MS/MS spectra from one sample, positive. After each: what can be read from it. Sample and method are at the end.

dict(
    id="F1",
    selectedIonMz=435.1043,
    peak_list=[(120.043, 33), (132.047, 41), (148.040, 1000, "C8H6NO2+"), (149.040, 88), (152.033, 38), (154.051, 42), (160.040, 65), (162.055, 40), (166.050, 768, "C8H8NO3+"), (167.052, 44), (188.036, 137), (206.044, 52, "C10H8NO4+"), (224.057, 357), (236.056, 55, "C11H10NO5+"), (242.071, 36), (252.050, 34), (255.055, 117), (283.071, 315, "C15H11N2O4+"), (284.076, 71), (371.088, 209, "C18H15N2O7+"), (399.086, 35), (417.094, 56, "C19H17N2O9+")]
)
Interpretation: C19H19N2O10+; most likely C19H18N2O10 as [M+H]+. No structure assigned. Confidence 0.73. RT 3.2 min.

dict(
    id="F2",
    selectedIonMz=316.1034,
    peak_list=[(132.045, 137, "C8H6NO+"), (136.039, 138, "C7H6NO2+"), (146.025, 200), (146.061, 211, "C9H8NO+"), (148.040, 821, "C8H6NO2+"), (154.050, 190, "C7H8NO3+"), (160.039, 654, "C9H6NO2+"), (162.055, 269, "C9H8NO2+"), (164.033, 185, "C8H6NO3+"), (166.051, 1000), (174.054, 184, "C10H8NO2+"), (178.051, 287), (188.033, 305, "C10H6NO3+"), (190.050, 913, "C10H8NO3+"), (202.052, 168), (208.061, 451, "C10H10NO4+"), (214.049, 157, "C12H8NO3+"), (232.061, 151, "C12H10NO4+"), (244.063, 184), (262.072, 502, "C13H12NO5+"), (280.082, 669, "C13H14NO6+"), (298.093, 754, "C13H16NO7+")]
)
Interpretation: C13H18NO8+; most likely C13H17NO8 as [M+H]+. No structure assigned. Confidence 1.00. RT 0.4 min.
Ranked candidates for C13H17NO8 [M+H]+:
  0.11 O=C(O)c1cccc(O)c1NCC(=O)C(O)C(O)C(O)CO (in silico)
  0.04 O=C(O)c1cccc(O)c1NCC1(O)OC(CO)C(O)C1O (in silico)
  0.85 other

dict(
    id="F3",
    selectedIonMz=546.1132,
    peak_list=[(331.071, 83, "C19H11N2O4+"), (349.086, 53), (436.091, 48, "C25H14N3O5+"), (438.070, 46), (456.081, 33), (464.088, 58, "C26H14N3O6+"), (482.093, 32), (492.082, 361, "C27H14N3O7+"), (493.085, 109), (510.094, 1000, "C27H16N3O8+"), (511.097, 336), (512.100, 56), (528.104, 764, "C27H18N3O9+"), (529.107, 270), (530.110, 59), (546.113, 384, "precursor")]
)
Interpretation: C27H20N3O10+; most likely C27H19N3O10 as [M+H]+. No structure assigned. Confidence 0.88. RT 5.0 min.
Ranked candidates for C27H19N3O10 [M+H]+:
  0.17 O=C(O)c1cc(N=C2C=C(Nc3ccc(O)c(C(=O)O)c3)C(=Nc3ccc(O)c(C(=O)O)c3)C=C2O)ccc1O
  0.83 other

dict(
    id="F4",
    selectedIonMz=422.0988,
    peak_list=[(358.081, 40, "C20H12N3O4+"), (386.078, 1000, "C21H12N3O5+"), (387.081, 173), (404.089, 802, "C21H14N3O6+"), (405.090, 153), (422.098, 148, "precursor")]
)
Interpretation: Best ion formula, uncertain: C21H16N3O7+. Confidence 0.66. RT 3.5 min.

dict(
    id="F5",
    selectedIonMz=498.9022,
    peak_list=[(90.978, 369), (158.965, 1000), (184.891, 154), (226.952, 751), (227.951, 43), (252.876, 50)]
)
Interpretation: Likely salt cluster ion: C7H3O10F6Na6+. Confidence 0.96. RT 12.2 min.

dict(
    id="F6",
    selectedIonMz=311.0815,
    peak_list=[(92.051, 62, "C6H6N+ (piece *c1ccc(N)cc1)"), (108.045, 371, "C6H6NO+"), (127.052, 36), (141.053, 44), (154.061, 108, "C6H8N3O2+ (piece *Nc1cc(OC)nc(OC)n1)"), (155.068, 66), (156.012, 347, "C6H6NO2S+ (piece *S(=O)(=O)c1ccc(N)cc1)"), (156.077, 1000, "C6H10N3O2+ (piece *Nc1cc(OC)nc(OC)n1)"), (157.051, 31), (157.080, 65), (173.059, 73), (218.023, 61, "C6H8N3O4S+ (piece *S(=O)(=O)Nc1cc(OC)nc(OC)n1)"), (230.080, 38), (245.103, 104, "C12H13N4O2+"), (311.083, 169, "precursor")]
)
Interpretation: [M+H]+ of C12H14N4O4S, probably Sulfadimethoxine, COc1cc(NS(=O)(=O)c2ccc(N)cc2)nc(OC)n1. Likely class: Benzene and substituted derivatives. Confidence 0.79. RT 3.8 min.
Ranked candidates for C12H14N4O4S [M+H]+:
  0.79 Sulfadimethoxine, COc1cc(NS(=O)(=O)c2ccc(N)cc2)nc(OC)n1
  0.09 sulphamoprine, COc1cc(OC)nc(NS(=O)(=O)c2ccc(N)cc2)n1
  0.05 Sulfadoxine, COc1ncnc(NS(=O)(=O)c2ccc(N)cc2)c1OC
  0.07 other

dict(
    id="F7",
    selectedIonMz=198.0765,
    peak_list=[(96.047, 33), (105.034, 66, "C7H5O+"), (106.066, 446, "C7H8N+"), (107.037, 106), (108.045, 74, "C6H6NO+"), (134.060, 698, "C8H8NO+"), (135.032, 1000), (135.064, 90), (136.039, 124), (152.034, 48, "C7H6NO3+"), (152.071, 105, "C8H10NO2+"), (153.043, 507), (154.046, 48), (162.056, 379, "C9H8NO2+"), (163.059, 53), (180.066, 426, "C9H10NO3+"), (181.070, 31), (198.078, 39, "precursor")]
)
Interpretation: Tentatively 2-hydroxy-5-(2-hydroxyethylamino)benzoic acid, O=C(O)c1cc(NCCO)ccc1O (C9H11NO4, [M+H]+). Likely class: Benzene and substituted derivatives. Confidence 0.67. RT 0.3 min.
Ranked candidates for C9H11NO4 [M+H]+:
  0.67 2-hydroxy-5-(2-hydroxyethylamino)benzoic acid, O=C(O)c1cc(NCCO)ccc1O
  0.33 other

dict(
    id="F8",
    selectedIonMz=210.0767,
    peak_list=[(80.050, 76, "C5H6N+"), (108.045, 614, "C6H6NO+"), (110.060, 62, "C6H8NO+"), (136.039, 1000, "C7H6NO2+"), (137.043, 76), (154.053, 33), (164.072, 34), (192.067, 330)]
)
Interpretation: [M+H]+ of C10H11NO4, probably 2-hydroxy-5-(propanoylamino)benzoic acid, CCC(=O)Nc1ccc(O)c(C(=O)O)c1. Likely class: Benzene and substituted derivatives. Confidence 0.79. RT 2.7 min.
Ranked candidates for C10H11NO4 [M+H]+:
  0.79 2-hydroxy-5-(propanoylamino)benzoic acid, CCC(=O)Nc1ccc(O)c(C(=O)O)c1
  0.21 other

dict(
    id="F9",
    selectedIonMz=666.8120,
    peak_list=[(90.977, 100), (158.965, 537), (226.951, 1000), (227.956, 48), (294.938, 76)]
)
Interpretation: Likely inorganic or metal-containing ion. Confidence 0.80. RT 11.6 min.

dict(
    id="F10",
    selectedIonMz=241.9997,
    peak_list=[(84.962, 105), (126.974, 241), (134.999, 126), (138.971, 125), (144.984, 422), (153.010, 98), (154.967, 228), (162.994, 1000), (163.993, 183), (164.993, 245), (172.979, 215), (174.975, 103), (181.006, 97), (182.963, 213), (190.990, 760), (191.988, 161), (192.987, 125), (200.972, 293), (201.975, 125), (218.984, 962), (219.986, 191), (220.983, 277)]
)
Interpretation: Likely inorganic or metal-containing ion. Confidence 0.80. RT 0.2 min.

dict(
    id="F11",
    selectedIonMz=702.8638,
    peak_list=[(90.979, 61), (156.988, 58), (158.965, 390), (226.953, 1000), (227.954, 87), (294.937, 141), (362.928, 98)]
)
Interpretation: Likely salt cluster ion: C7H14O21P2Na9+. This scan alone may not settle the call. Confidence 0.72. RT 11.7 min.

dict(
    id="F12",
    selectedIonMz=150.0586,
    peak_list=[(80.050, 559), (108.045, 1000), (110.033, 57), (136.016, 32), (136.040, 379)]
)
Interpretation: Composition C5H12NO2S+; not identified further. This scan alone may not settle the call. Some main peaks are unassigned, so the spectrum may be mixed. RT 0.3 min.

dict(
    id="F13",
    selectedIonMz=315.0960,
    peak_list=[(120.046, 198), (148.039, 1000, "C8H6NO2+"), (149.044, 58), (166.051, 708, "C8H8NO3+"), (167.054, 56), (180.066, 60, "C9H10NO3+"), (235.087, 47), (236.053, 65), (251.082, 57), (279.077, 354), (297.086, 164, "C14H14N2NaO4+"), (315.096, 57, "precursor")]
)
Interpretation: Best ion formula, uncertain: C14H16N2NaO5+. This ion alone may not settle the call. Confidence 0.64. RT 2.7 min.

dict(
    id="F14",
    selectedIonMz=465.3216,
    peak_list=[(81.070, 80, "C6H9+"), (99.081, 97, "C6H11O+"), (125.096, 142, "C8H13O+"), (143.108, 82, "C8H15O2+"), (145.102, 87, "C11H13+"), (147.116, 110, "C11H15+"), (173.095, 159, "C12H13O+"), (189.093, 89), (191.108, 299, "C12H15O2+"), (209.119, 115), (227.143, 207, "C16H19O+"), (229.159, 149, "C16H21O+"), (249.164, 93, "C19H21+"), (267.174, 194), (285.184, 442), (286.193, 82), (303.195, 548, "C19H27O3+"), (304.203, 140), (411.289, 149, "C27H39O3+"), (420.155, 94), (447.310, 101, "C27H43O5+"), (465.321, 1000, "precursor")]
)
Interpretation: Tentatively Ecdysone, CC(C(O)CCC(C)(C)O)C1CCC2(O)C3=CC(=O)C4CC(O)C(O)CC4(C)C3CCC12C or a related isomer (C27H44O6, [M+H]+). Likely class: Steroids and steroid derivatives. Confidence 0.56. RT 3.6 min.
Ranked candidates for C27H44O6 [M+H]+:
  0.14 CC(C)(O)CCC(O)C(C)(O)C1CCC2C3=CC(=O)C4CC(O)C(O)CC4(C)C3CCC21C
  0.05 Ecdysone, CC(C(O)CCC(C)(C)O)C1CCC2(O)C3=CC(=O)C4CC(O)C(O)CC4(C)C3CCC12C
  0.03 2-Deoxy-20-hydroxyecdysone, CC(C)(O)CCC(O)C(C)(O)C1CCC2(O)C3=CC(=O)C4CC(O)CCC4(C)C3CCC12C
  0.78 other

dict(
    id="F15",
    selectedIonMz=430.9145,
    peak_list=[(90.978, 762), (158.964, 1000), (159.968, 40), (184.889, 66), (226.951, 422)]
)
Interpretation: Likely salt cluster ion: C6H6O12Na7+. Confidence 0.84. RT 12.2 min.

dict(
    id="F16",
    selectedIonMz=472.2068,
    peak_list=[(124.078, 37), (138.091, 89, "C8H12NO+"), (182.080, 49, "C9H12NO3+"), (299.103, 585), (300.103, 88), (317.113, 1000, "C16H17N2O5+"), (318.116, 238), (335.127, 150, "C21H19O4+")]
)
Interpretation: Best ion formula, uncertain: C24H30N3O7+. Confidence 0.51. RT 3.2 min.

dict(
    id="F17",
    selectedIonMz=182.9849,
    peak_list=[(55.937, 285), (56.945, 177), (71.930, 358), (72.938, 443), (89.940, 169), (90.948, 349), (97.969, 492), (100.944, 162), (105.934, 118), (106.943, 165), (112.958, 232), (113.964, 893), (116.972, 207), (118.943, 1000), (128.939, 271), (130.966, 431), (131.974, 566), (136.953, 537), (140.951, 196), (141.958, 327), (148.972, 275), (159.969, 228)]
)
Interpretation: Likely inorganic or metal-containing ion. Confidence 0.80. RT 12.4 min.

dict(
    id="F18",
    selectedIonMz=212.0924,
    peak_list=[(92.049, 48, "C6H6N+"), (103.054, 83, "C8H7+"), (105.070, 37), (118.066, 37), (120.045, 165, "C7H6NO+"), (120.081, 626, "C8H10N+"), (130.064, 58, "C9H8N+"), (131.050, 36), (132.081, 57, "C9H10N+"), (133.053, 85), (134.024, 85, "C7H4NO2+"), (135.032, 226), (136.038, 52, "C7H6NO2+"), (148.040, 263, "C8H6NO2+"), (148.076, 771, "C9H10NO+"), (149.080, 59), (152.034, 73, "C7H6NO3+"), (153.042, 151), (166.050, 41, "C8H8NO3+"), (176.071, 1000, "C10H10NO2+"), (177.074, 86), (194.082, 203, "C10H12NO3+")]
)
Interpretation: Tentatively CC(O)CNc1c(O)cccc1C(=O)O or a related isomer (C10H13NO4, [M+H]+). Likely class: Benzene and substituted derivatives. Confidence 0.59. RT 0.5 min.
Ranked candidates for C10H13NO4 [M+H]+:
  0.17 CC(O)CNc1cc(C(=O)O)ccc1O
  0.10 CC(O)CNc1c(O)cccc1C(=O)O
  0.07 CC(O)CNc1ccc(O)c(C(=O)O)c1 (in silico)
  0.66 other

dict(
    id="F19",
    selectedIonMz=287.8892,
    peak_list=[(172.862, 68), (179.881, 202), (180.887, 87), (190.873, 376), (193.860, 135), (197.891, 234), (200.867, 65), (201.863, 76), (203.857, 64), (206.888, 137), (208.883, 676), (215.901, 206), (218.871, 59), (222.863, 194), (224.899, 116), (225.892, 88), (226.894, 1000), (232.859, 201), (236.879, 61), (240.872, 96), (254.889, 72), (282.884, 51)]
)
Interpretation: Likely inorganic or metal-containing ion. Confidence 0.80. RT 12.4 min.

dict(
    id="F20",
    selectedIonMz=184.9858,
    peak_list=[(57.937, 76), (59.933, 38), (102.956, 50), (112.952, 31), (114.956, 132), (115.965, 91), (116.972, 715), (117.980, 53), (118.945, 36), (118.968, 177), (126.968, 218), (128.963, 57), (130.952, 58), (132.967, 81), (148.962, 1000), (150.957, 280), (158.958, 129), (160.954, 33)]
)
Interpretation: Likely inorganic or metal-containing ion. Confidence 0.80. RT 12.2 min.

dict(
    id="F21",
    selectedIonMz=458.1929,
    peak_list=[(123.073, 34), (124.074, 97, "C7H10NO+"), (133.089, 43), (138.092, 680, "C8H12NO+"), (139.091, 35), (168.068, 75), (226.051, 35), (281.088, 57), (286.071, 195, "C15H12NO5+"), (287.074, 71), (299.103, 941, "C16H15N2O4+"), (300.107, 140), (303.096, 162, "C15H15N2O5+"), (304.084, 346), (305.084, 90), (317.114, 1000), (318.116, 143), (319.124, 40), (321.107, 219, "C15H17N2O6+")]
)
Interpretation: Best ion formula, uncertain: C23H28N3O7+. Confidence 0.82. RT 3.1 min.

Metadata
Organism: Homo sapiens
Mass spectrometer: impact
Material: feces
Clinical group: Crohn's disease
Treatment: surgery (ileocolonic resection or colectomy)
Project: SEED Grants - IBD Fecal
